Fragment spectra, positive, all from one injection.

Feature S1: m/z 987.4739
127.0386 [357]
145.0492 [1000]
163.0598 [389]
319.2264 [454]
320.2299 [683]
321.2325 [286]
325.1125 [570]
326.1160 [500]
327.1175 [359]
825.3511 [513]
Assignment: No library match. No confident formula. By mass alone: 163.0598 C6H11O5+, 145.0492 C6H9O4+, 127.0386 C6H7O3+. Possible markers: 163.0598 (hexose oxonium). Eluted at 6.1 min.

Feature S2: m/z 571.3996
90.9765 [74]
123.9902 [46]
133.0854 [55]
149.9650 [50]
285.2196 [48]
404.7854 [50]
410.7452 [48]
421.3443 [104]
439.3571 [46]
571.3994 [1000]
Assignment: Best ion formula, uncertain: C35H55O6+. Eluted at 5.9 min.

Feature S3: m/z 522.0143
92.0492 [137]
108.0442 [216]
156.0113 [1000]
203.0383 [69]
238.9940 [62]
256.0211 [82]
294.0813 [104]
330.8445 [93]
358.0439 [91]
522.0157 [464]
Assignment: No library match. No confident formula. By mass alone: 108.0442 C6H6NO+, 92.0492 C6H6N+. Eluted at 6.2 min.

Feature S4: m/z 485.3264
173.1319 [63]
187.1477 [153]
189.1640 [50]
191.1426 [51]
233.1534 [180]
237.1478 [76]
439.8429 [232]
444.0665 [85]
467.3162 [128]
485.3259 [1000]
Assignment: C30H45O5+; most likely C30H44O5 as [M+H]+. No structure assigned. Eluted at 6.2 min.

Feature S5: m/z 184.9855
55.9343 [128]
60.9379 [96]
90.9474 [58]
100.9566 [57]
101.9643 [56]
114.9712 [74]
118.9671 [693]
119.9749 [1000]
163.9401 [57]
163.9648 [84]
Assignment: Reads as inorganic or metal-containing ion. Eluted at 5.9 min.

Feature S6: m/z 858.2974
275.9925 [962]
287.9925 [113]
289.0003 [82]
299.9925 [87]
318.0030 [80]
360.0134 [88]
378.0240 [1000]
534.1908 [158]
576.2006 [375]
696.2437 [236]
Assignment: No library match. No confident formula. Losses from the precursor: C6H10O5 to 696.2437, C12H20O10 to 534.1908. Eluted at 6.0 min.

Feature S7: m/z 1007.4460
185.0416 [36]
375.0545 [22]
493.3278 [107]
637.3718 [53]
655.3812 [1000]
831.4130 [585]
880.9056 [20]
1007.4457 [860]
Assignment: [M+Na]+ of C48H72O21; a weak lead is CC1(C(=O)OC2OC(CO)C(O)C(O)C2O)CCC2(C)CCC3(C)C(=CC(=O)C4C5(C)CCC(OC6OC(C(=O)O)C(O)C(O)C6OC6OC(C(=O)O)C(O)C(O)C6O)C(C)(C)C5CCC43C)C2C1 or something close to it. Eluted at 6.2 min.
Peak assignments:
  m/z 1007.4457 C48H72NaO21+ precursor
  m/z 831.4130 C42H64NaO15+ (C6H8O6 lost)
  m/z 493.3278 C30H46NaO4+
Chance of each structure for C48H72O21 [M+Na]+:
  CC1(C(=O)OC2OC(CO)C(O)C(O)C2O)CCC2(C)CCC3(C)C(=CC(=O)C4C5(C)CCC(OC6OC(C(=O)O)C(O)C(O)C6OC6OC(C(=O)O)C(O)C(O)C6O)C(C)(C)C5CCC43C)C2C1, p=43%
  not listed, p=57%

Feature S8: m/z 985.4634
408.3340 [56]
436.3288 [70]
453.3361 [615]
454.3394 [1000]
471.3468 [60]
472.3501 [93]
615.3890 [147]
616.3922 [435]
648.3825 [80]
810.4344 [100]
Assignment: Ion formula C48H73O21+; adduct and structure open. Eluted at 6.2 min.

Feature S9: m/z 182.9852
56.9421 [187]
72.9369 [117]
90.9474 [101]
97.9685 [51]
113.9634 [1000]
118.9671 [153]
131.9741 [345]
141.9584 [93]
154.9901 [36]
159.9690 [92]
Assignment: Reads as inorganic or metal-containing ion. Eluted at 6.2 min.

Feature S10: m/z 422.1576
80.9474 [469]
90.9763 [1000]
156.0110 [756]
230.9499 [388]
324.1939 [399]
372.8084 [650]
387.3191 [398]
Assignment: Ion formula C22H25NNaO6+; adduct and structure open. This ion alone may not settle the call. Much of the strong signal is not assigned to this ion. Eluted at 6.1 min.

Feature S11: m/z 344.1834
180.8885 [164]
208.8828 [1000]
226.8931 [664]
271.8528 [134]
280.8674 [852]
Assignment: Best ion formula, uncertain: C18H27NNaO4+. This ion alone may not settle the call. Much of the strong signal is not assigned to this ion. Eluted at 6.0 min.

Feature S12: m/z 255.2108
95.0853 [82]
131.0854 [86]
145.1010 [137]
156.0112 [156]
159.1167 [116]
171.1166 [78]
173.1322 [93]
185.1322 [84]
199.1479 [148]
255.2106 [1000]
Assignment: Ion formula C19H27+; adduct and structure open. Eluted at 6.1 min.
Peak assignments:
  m/z 255.2106 C19H27+ precursor
  m/z 199.1479 C15H19+ (C4H8 lost)
  m/z 185.1322 C14H17+ (C5H10 lost)
  m/z 173.1322 C13H17+ (C6H10 lost)
  m/z 171.1166 C13H15+ (C6H12 lost)
  m/z 159.1167 C12H15+ (C7H12 lost)
  m/z 145.1010 C11H13+ (C8H14 lost)
  m/z 131.0854 C10H11+ (C9H16 lost)
  m/z 95.0853 C7H11+ (C12H16 lost)

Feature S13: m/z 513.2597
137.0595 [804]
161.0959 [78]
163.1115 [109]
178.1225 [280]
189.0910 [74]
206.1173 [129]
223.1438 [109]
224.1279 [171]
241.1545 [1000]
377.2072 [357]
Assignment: C28H37N2O7+; most likely C28H36N2O7 as [M+H]+. No structure assigned. Eluted at 5.9 min.
Peak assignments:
  m/z 377.2072 C20H29N2O5+ (C8H8O2 lost)
  m/z 241.1545 C12H21N2O3+
  m/z 224.1279 C12H18NO3+
  m/z 223.1438 C12H19N2O2+
  m/z 206.1173 C12H16NO2+
  m/z 189.0910 C12H13O2+
  m/z 178.1225 C11H16NO+
  m/z 163.1115 C11H15O+
  m/z 161.0959 C11H13O+
  m/z 137.0595 C8H9O2+

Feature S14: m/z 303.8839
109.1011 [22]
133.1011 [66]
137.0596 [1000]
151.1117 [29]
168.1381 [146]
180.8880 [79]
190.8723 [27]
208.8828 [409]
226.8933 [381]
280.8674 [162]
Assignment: Reads as inorganic or metal-containing ion. A better scan would help confirm this. Eluted at 6.1 min.

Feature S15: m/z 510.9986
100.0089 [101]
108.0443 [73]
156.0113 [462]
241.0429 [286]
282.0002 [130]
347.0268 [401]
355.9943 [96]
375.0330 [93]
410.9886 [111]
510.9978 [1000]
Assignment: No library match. No confident formula. By mass alone: 108.0443 C6H6NO+. Eluted at 5.9 min.

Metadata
Mass spectrometer: Orbitrap Fusion Lumos
Study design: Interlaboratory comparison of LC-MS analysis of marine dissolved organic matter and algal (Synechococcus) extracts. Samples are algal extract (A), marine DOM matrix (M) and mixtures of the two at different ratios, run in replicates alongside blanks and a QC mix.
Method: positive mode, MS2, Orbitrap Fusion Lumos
Run type: pooled QC
Project: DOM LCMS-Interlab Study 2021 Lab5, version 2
